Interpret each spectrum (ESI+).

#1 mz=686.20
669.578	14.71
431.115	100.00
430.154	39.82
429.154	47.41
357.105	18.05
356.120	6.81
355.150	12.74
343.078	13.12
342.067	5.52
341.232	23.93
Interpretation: Likely siloxane background ion. A better scan would help confirm this. Confidence 0.93. RT 3715 s.

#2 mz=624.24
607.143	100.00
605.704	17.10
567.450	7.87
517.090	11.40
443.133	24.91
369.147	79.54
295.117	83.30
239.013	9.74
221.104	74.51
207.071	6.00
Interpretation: Likely siloxane background ion. A better scan would help confirm this. Confidence 0.93. RT 3745 s.

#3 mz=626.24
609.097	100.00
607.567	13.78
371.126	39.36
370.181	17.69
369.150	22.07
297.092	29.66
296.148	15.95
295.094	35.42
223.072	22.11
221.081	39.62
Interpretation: Likely siloxane background ion. A better scan would help confirm this. Confidence 0.93. RT 3748 s.

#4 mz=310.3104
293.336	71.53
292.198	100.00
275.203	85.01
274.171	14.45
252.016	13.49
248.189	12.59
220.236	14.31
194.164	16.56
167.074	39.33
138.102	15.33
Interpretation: No annotation. RT 3884 s.

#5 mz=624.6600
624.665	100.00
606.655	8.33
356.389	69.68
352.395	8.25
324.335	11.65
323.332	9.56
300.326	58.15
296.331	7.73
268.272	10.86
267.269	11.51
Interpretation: Unassigned. RT 3999 s.

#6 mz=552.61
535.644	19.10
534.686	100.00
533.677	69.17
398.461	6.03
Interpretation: Likely inorganic or metal-containing ion. Confidence 0.65. RT 4094 s.

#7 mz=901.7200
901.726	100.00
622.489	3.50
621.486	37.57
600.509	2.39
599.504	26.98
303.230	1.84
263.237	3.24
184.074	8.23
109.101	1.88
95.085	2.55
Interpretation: Small ions: 109.101 C8H13+, 95.085 C7H11+. RT 4213 s.

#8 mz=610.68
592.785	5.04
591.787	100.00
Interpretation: Likely inorganic or metal-containing ion. A better scan would help confirm this. Confidence 0.67. RT 4357 s.

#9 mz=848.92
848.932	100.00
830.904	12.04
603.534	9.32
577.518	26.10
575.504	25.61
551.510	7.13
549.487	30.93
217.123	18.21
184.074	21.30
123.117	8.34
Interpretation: Small ions: 123.117 C9H15+. RT 4387 s.

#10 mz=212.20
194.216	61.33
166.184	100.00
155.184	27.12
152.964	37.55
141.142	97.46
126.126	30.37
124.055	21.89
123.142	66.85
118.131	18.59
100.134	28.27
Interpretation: Not annotated. RT 4629 s.

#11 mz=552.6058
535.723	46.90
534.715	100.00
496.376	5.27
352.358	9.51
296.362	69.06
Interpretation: Likely inorganic or metal-containing ion. Confidence 0.80. RT 4755 s.

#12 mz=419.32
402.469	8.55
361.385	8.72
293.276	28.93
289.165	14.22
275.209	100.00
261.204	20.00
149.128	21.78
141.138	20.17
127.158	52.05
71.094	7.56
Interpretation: Small ions: 149.128 C6H17N2O2+, 141.138 C8H17N2+. RT 4895 s.

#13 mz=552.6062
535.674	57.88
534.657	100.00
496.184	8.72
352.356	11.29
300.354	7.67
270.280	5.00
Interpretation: Likely inorganic or metal-containing ion. Confidence 0.65. RT 4947 s.

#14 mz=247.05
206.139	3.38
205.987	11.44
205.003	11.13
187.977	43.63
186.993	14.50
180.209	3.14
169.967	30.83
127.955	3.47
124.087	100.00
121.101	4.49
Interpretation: Small ions: 124.087 C6H10N3+. RT 4964 s.

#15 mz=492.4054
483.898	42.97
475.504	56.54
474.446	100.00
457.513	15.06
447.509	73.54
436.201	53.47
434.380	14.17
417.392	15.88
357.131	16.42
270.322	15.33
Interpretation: Not annotated. RT 4972 s.

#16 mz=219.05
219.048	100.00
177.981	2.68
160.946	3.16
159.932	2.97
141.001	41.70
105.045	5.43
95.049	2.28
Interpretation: Small ions: 105.045 C6H5N2+. RT 5067 s.

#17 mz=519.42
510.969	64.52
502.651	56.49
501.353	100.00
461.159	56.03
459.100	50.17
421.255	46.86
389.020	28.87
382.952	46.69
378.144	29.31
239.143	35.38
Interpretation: No annotation. RT 5081 s.

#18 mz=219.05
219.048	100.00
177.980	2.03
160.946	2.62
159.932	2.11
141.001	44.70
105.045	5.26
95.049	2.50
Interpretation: Small ions: 105.045 C6H5N2+. RT 5194 s.

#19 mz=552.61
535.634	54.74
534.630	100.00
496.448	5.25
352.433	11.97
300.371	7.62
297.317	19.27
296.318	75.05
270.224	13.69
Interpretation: Likely inorganic or metal-containing ion. Confidence 0.80. RT 5265 s.

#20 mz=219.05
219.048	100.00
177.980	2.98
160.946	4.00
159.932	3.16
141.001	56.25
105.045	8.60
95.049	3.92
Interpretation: Small ions: 105.045 C6H5N2+. RT 5266 s.

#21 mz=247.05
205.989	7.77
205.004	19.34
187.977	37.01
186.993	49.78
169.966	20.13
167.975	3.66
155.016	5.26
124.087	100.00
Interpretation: Small ions: 124.087 C6H10N3+. RT 5275 s.

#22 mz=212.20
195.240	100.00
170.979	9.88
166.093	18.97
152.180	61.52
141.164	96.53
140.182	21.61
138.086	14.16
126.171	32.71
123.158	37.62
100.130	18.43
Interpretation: Small ions: 141.164 C10H21+. RT 5325 s.

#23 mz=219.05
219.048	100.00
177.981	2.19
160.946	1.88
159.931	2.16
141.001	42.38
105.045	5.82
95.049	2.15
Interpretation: Small ions: 105.045 C6H5N2+. RT 5329 s.

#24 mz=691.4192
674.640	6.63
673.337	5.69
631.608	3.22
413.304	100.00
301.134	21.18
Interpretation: Unassigned. RT 5386 s.

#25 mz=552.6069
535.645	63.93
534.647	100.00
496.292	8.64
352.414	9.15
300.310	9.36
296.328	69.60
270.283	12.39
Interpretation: Likely inorganic or metal-containing ion. Confidence 0.80. RT 5393 s.

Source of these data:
Organism: Homo sapiens
MS platform: LTQ Orbitrap Velos
Study design: Primary human microvascular endothelial cells were infected with icMERS-CoV or mock-treated, and lipids were profiled over a 0 to 48 h time course. The design compares infected cells with time-matched mock controls to capture the host lipidome response.
Preparation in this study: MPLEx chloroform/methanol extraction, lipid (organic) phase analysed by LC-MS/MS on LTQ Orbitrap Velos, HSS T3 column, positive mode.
Time: 36 h
Treatment: mock infection
Method: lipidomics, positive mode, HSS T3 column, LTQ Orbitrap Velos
Extract: MPLEx chloroform phase (lipids)
Material: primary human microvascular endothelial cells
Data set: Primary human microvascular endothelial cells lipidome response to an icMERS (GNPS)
Keywords: omics, lipidomics, MERS-CoV
